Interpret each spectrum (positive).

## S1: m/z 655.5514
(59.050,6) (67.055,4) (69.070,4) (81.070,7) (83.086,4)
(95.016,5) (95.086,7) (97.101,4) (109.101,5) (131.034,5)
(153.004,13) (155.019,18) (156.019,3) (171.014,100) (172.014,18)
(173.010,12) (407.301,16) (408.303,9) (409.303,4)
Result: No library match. No confident formula. Fragments with one fitting formula: 95.086 C7H11+, 81.070 C6H9+, 59.050 C3H7O+. Eluted at 400 s.

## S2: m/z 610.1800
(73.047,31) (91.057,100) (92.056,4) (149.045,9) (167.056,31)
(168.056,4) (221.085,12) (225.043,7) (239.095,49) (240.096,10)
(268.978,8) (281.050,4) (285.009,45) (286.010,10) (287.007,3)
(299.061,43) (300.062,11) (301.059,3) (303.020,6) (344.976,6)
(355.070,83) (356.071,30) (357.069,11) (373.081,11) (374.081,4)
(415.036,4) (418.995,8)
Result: Likely siloxane background ion. Confidence 0.95. Eluted at 437 s.

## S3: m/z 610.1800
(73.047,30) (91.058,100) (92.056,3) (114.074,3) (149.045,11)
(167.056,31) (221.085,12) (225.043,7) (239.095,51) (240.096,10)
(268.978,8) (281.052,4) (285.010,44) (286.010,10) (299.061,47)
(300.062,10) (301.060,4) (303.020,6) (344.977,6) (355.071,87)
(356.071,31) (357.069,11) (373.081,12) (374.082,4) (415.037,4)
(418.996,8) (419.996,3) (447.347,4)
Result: Likely siloxane background ion. Confidence 0.95. Eluted at 417 s.

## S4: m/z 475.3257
(57.070,8)(C4H9+) (71.086,6)(C5H11+) (74.097,5)(C4H12N+) (85.101,3) (89.060,5)
(113.000,100) (133.086,3) (171.014,9)(C4H3N4O4+) (249.158,7)(C12H22N2NaO2+) (475.326,96)(C24H44N4NaO4+ precursor)
Result: [M+Na]+ of C24H44N4O4; best candidate, uncertain: O=C1CCCCC(=O)NCCCCCCNC(=O)CCCCC(=O)NCCCCCCN1. This ion alone may not settle the call. Confidence 0.62. Eluted at 422 s.

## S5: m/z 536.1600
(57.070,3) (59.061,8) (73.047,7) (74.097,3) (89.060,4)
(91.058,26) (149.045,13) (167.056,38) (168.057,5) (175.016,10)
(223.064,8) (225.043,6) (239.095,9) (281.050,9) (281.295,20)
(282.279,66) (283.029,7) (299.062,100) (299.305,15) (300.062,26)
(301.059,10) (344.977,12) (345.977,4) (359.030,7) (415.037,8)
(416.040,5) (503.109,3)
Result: Likely siloxane background ion. Confidence 0.95. Eluted at 427 s.

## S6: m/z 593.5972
(59.050,11)(C3H7O+) (87.044,3) (309.326,33)(C20H41N2+) (310.309,100)(C20H40NO+) (311.313,26)
(327.337,23)(C20H43N2O+) (328.341,6) (593.599,4)(C38H77N2O2+ precursor)
Result: [M+H]+ of C38H76N2O2; a weak lead is CCCCCCCCCCCCCCCCCC(=O)NCCNC(=O)CCCCCCCCCCCCCCCCC or something close to it. Likely class: Fatty Acyls. Confidence 0.51. Eluted at 404 s.
Candidates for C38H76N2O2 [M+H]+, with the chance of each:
- CCCCCCCCCCCCCCCCCC(=O)NCCNC(=O)CCCCCCCCCCCCCCCCC: 0.51
- none of these: 0.49

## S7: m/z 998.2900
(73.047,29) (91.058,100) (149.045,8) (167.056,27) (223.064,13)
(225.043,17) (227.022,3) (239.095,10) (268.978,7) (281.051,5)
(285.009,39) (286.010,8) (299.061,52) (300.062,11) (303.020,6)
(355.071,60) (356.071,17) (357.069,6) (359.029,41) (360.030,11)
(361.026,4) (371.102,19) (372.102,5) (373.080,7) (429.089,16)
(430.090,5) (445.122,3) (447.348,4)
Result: Likely siloxane background ion. Confidence 0.95. Eluted at 429 s.

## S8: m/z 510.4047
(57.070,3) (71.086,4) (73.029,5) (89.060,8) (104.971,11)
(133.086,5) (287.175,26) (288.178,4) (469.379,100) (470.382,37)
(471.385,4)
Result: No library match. No confident formula. Fragments with one fitting formula: 89.060 C4H9O2+, 73.029 C3H5O2+. Eluted at 402 s.

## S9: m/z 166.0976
(84.045,5)(C4H6NO+ (C4H6N2 lost)) (84.960,12) (102.970,3) (107.060,3) (124.087,100)(C6H10N3+ (C2H2O lost))
(125.071,8)(C6H9N2O+ (C2H3N lost)) (125.090,7) (148.087,5)(C8H10N3+ (H2O lost)) (166.098,33)(C8H12N3O+ precursor)
Result: Likely formula C8H11N3O ([M+H]+, ion C8H12N3O+). Confidence 0.86. Eluted at 434 s.
Candidates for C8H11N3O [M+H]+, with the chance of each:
- N-(2,4-diaminophenyl)acetamide, CC(=O)Nc1ccc(N)cc1N: 0.08
- CC(=O)Nc1cnc(C)nc1C (in silico): 0.05
- N-(2,5-dimethylpyrimidin-4-yl)acetamide, CC(=O)Nc1nc(C)ncc1C (in silico): 0.03
- none of these: 0.84

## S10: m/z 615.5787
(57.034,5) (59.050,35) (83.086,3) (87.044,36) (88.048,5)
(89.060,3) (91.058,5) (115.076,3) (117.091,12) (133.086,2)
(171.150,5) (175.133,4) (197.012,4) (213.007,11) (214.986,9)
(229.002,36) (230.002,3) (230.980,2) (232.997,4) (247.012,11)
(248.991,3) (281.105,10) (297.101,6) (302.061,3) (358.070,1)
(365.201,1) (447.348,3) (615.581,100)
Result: Ion formula probably C38H76N2NaO2+. This ion alone may not settle the call. Eluted at 408 s.

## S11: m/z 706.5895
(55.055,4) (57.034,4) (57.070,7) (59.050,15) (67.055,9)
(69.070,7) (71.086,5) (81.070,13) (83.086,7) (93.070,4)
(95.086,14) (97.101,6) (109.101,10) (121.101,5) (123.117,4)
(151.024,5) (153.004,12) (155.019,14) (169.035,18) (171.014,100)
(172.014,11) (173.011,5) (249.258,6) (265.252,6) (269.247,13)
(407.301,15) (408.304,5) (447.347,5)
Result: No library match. No confident formula. Fragments with one fitting formula: 121.101 C9H13+, 109.101 C8H13+, 97.101 C7H13+, 95.086 C7H11+, 83.086 C6H11+, 81.070 C6H9+, 71.086 C5H11+, 69.070 C5H9+, 67.055 C5H7+, 59.050 C3H7O+, 57.070 C4H9+. Eluted at 437 s.

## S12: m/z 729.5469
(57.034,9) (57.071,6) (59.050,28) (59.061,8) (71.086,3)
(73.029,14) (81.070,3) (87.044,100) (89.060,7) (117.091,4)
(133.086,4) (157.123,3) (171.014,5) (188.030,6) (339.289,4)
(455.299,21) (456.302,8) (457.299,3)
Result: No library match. No confident formula. Fragments with one fitting formula: 89.060 C4H9O2+, 87.044 C4H7O2+, 73.029 C3H5O2+, 59.061 C2H7N2+, 59.050 C3H7O+, 57.071 C4H9+, 57.034 C3H5O+. Eluted at 403 s.

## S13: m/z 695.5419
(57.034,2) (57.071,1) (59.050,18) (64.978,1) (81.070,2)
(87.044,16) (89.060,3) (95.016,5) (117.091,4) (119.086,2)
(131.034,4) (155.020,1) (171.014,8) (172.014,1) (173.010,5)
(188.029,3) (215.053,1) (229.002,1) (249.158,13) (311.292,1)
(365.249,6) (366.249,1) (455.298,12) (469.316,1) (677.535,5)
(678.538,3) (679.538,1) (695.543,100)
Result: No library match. No confident formula. Fragments with one fitting formula: 119.086 C9H11+, 89.060 C4H9O2+, 87.044 C4H7O2+, 81.070 C6H9+, 59.050 C3H7O+, 57.071 C4H9+, 57.034 C3H5O+. Often a marker: 89.060 (polyethylene glycol unit); isomers are possible. Eluted at 434 s.

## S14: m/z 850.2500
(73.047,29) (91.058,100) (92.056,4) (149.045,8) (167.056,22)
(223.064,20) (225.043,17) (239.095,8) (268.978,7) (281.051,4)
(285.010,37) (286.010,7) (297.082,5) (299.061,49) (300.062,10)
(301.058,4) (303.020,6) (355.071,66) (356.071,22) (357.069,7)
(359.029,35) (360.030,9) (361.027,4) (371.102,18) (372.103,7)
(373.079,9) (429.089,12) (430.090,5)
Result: Likely siloxane background ion. Confidence 0.95. Eluted at 400 s.

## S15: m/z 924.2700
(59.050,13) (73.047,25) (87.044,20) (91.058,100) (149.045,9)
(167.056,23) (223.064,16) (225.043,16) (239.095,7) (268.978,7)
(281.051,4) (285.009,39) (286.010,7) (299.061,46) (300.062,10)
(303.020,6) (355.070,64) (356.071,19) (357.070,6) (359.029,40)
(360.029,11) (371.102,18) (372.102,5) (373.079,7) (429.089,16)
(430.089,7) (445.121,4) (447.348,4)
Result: Likely siloxane background ion. Confidence 0.95. Eluted at 428 s.

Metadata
Mass spectrometer: Q Exactive
Preparation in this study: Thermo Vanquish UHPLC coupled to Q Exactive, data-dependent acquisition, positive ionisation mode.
Method: Q Exactive, Vanquish, DDA, positive mode
Data set: cyclic peptide 94NPD2 - positive mode
Tags: gnps
